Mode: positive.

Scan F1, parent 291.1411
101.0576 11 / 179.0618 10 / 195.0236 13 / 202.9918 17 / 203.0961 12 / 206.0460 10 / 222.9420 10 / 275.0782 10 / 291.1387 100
Best ion formula, uncertain: C11H24NaO7+. This ion alone may not settle the call. RT 104 s.

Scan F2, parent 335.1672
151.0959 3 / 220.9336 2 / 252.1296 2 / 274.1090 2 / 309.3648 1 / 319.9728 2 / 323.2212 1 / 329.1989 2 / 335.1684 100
Ion formula C13H28NaO8+; adduct and structure open. This ion alone may not settle the call. RT 113 s.

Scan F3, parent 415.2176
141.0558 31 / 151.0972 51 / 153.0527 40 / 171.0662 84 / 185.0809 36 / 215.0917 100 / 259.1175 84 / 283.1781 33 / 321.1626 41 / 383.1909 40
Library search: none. No formula scored well. Neutral losses: CH4O to 383.1909, C5H8O4 to 283.1781. RT 125 s.

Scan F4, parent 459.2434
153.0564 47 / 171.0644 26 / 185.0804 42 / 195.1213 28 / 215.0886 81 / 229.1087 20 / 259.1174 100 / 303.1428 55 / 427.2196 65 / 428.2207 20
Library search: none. No formula scored well. Neutral losses: CH4O to 427.2196. RT 133 s.

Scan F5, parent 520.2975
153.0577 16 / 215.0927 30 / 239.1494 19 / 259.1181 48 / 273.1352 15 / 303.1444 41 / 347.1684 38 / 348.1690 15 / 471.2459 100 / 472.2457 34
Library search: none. No formula scored well. RT 141 s.

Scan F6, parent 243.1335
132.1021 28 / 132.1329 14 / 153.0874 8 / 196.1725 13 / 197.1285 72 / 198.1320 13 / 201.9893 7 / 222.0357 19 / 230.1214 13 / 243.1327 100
Tentatively PyroglutamylIsoleucine, CCC(C)C(NC(=O)C1CCC(=O)N1)C(=O)O or a related isomer (C11H18N2O4, [M+H]+). Confidence 0.63. RT 142 s.
Peak formulas, by exact mass: 243.1327: C11H19N2O4+ precursor; 197.1285: C10H17N2O2+; 153.0874: C4H13N2O4+; 132.1021: C6H14NO2+
Structure candidates for C11H18N2O4 [M+H]+, most likely first: 0.30 Pyroglutamylleucine, CC(C)CC(NC(=O)C1CCC(=O)N1)C(=O)O; 0.08 PyroglutamylIsoleucine, CCC(C)C(NC(=O)C1CCC(=O)N1)C(=O)O; 0.62 none of these

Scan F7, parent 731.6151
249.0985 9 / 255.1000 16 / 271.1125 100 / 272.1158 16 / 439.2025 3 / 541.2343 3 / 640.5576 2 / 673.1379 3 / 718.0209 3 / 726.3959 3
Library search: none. Ranked ion formulas (unconfirmed): C41H83N2O8+ 0.09. RT 143 s.

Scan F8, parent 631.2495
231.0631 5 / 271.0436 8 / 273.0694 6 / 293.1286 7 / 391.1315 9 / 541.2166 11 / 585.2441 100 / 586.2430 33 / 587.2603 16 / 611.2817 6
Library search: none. Ranked ion formulas (unconfirmed): C31H39N2O12+ 0.20; C24H43N2O17+ 0.08. Neutral losses: CO2 to 587.2603, CH2O2 to 585.2441. RT 152 s.

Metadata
Organism: Homo sapiens
Acquired on: maXis
Material: facial skin swab
Extract: ethanol-water 1:1
Clinical group: healthy
Method: C18 reverse phase, ESI positive, maXis
Dataset: Shiseido skin samples
